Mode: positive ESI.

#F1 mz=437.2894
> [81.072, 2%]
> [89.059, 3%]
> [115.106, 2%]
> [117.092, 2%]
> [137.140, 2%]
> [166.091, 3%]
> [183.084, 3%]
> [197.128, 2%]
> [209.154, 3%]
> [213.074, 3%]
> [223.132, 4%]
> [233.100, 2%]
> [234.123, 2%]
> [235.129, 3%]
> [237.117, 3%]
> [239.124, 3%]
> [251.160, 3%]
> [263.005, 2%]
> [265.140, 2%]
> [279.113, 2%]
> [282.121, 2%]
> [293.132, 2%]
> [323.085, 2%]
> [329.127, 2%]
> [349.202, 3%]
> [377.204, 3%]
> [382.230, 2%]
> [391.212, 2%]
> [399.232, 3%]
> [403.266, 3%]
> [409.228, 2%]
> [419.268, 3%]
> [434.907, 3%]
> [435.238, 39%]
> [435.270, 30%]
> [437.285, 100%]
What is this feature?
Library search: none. No confident formula. Low-mass fragments fit 117.092 C6H13O2+, 89.059 C4H9O2+. Retention time: 223 s.

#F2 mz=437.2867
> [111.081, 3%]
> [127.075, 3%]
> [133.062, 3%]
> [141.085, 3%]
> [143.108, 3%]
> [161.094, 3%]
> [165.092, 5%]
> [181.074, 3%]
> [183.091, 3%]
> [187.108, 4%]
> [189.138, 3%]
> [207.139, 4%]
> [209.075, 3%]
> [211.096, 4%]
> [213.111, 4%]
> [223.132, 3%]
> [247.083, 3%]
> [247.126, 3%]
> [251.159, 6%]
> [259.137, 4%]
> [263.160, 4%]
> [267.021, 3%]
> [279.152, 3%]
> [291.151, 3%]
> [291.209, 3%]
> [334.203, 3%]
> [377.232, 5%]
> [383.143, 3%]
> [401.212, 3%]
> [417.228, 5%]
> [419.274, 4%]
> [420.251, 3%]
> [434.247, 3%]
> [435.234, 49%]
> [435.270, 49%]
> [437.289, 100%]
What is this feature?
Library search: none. No confident formula. Low-mass fragments fit 165.092 C10H13O2+, 127.075 C7H11O2+, 111.081 C7H11O+. Retention time: 224 s.

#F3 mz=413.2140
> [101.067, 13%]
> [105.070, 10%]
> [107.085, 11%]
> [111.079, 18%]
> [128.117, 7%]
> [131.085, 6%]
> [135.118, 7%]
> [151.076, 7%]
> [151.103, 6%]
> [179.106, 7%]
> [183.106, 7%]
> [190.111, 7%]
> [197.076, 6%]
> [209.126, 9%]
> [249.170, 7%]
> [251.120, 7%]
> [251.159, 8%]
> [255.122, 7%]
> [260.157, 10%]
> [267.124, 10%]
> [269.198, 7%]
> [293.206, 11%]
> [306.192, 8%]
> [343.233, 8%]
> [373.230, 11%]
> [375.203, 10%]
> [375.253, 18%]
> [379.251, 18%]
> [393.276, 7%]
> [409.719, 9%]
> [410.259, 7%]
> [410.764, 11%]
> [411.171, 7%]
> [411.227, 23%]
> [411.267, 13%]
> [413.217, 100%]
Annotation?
Best ion formula, uncertain: C19H34NaO8+. This ion alone may not settle the call. Retention time: 225 s.

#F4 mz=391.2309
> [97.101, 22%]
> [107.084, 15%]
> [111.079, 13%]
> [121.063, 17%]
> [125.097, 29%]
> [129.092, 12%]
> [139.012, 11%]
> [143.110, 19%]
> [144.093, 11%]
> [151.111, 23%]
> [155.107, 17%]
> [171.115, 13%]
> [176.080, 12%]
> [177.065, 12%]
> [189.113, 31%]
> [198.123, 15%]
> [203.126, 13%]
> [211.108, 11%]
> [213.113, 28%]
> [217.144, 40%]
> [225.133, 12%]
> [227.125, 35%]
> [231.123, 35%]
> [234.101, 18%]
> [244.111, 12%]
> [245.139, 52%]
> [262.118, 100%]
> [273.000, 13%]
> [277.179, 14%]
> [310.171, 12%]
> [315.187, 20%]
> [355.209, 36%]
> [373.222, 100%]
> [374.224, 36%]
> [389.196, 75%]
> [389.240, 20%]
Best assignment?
Best ion formula, uncertain: C20H33F2O5+. A better scan would help confirm this. Retention time: 225 s.

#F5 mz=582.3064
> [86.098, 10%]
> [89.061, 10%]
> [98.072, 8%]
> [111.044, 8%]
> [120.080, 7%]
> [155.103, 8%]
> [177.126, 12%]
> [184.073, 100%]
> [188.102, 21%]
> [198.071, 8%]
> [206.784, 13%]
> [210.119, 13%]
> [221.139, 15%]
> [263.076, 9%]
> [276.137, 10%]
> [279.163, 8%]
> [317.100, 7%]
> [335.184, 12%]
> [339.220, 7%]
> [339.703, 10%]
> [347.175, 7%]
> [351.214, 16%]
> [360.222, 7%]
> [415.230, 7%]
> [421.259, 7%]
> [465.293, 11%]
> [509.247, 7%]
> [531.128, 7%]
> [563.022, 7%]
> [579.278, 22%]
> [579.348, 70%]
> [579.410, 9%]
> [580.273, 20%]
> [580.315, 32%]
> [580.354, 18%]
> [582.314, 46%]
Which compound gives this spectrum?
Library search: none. No confident formula. Low-mass fragments fit 120.080 C8H10N+, 111.044 C6H7O2+. Retention time: 225 s.

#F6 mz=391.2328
> [81.072, 9%]
> [83.084, 9%]
> [97.104, 9%]
> [105.072, 5%]
> [111.080, 9%] = C7H11O+
> [125.095, 15%]
> [143.107, 10%] = C8H15O2+
> [157.087, 18%] = C8H13O3+
> [161.092, 8%]
> [165.092, 6%] = C10H13O2+
> [171.105, 6%]
> [175.099, 11%]
> [180.040, 6%]
> [188.105, 6%]
> [192.098, 5%]
> [203.128, 16%] = C10H19O4+
> [204.131, 10%]
> [213.114, 12%]
> [217.142, 21%]
> [223.126, 6%]
> [225.068, 7%]
> [227.123, 12%]
> [231.123, 30%] = C11H19O5+
> [232.124, 10%]
> [245.141, 35%]
> [262.116, 21%]
> [306.151, 5%]
> [317.143, 5%]
> [319.242, 5%]
> [320.187, 6%]
> [331.191, 7%]
> [355.212, 25%] = C19H31O6+ loss of 2 H2O
> [373.223, 100%] = C19H33O7+ loss of H2O
> [374.224, 11%]
> [389.198, 10%]
> [389.239, 11%]
What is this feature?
Best ion formula, uncertain: C19H35O8+. A better scan would help confirm this. Confidence 0.75. Retention time: 226 s.
Structure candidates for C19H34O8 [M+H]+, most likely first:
  CCC(CC(C)C(=O)OCC(O)COC(=O)CCCCCCO)C(=O)OC (13%)
  not listed (87%)

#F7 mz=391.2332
> [83.084, 4%]
> [108.091, 3%]
> [111.080, 5%] = C7H11O+
> [125.097, 4%] = C8H13O+
> [129.091, 4%] = C7H13O2+
> [135.079, 3%]
> [142.099, 4%]
> [157.086, 6%] = C8H13O3+
> [167.107, 3%]
> [175.097, 6%] = C8H15O4+
> [185.130, 3%]
> [189.039, 2%]
> [189.109, 2%]
> [194.087, 2%]
> [203.127, 7%] = C10H19O4+
> [209.154, 3%]
> [213.111, 14%] = C11H17O4+
> [217.144, 13%] = C11H21O4+
> [218.147, 4%]
> [227.130, 17%]
> [231.123, 16%] = C11H19O5+
> [234.130, 3%]
> [243.053, 3%]
> [245.139, 28%] = C12H21O5+
> [246.147, 3%]
> [262.119, 11%]
> [293.204, 2%]
> [355.209, 20%]
> [356.205, 3%]
> [357.204, 4%]
> [358.242, 3%]
> [369.094, 3%]
> [373.222, 100%] = C19H33O7+ loss of H2O
> [374.226, 20%]
> [375.227, 6%]
> [389.195, 24%]
Annotation?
Best ion formula, uncertain: C19H35O8+. Retention time: 227 s.

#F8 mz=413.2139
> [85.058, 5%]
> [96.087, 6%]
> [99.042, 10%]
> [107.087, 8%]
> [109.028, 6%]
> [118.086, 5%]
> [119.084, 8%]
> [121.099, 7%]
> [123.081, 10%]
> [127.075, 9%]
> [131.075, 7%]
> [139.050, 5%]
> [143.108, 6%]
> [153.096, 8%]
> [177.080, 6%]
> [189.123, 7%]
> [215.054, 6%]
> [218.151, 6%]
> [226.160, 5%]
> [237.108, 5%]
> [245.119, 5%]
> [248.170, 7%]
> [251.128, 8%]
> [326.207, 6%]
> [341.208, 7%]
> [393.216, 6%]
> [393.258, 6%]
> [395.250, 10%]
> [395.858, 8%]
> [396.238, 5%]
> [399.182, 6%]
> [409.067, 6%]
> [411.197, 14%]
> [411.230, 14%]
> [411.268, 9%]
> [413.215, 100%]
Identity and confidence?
Ion formula C19H34NaO8+; adduct and structure open. This ion alone may not settle the call. Retention time: 227 s.
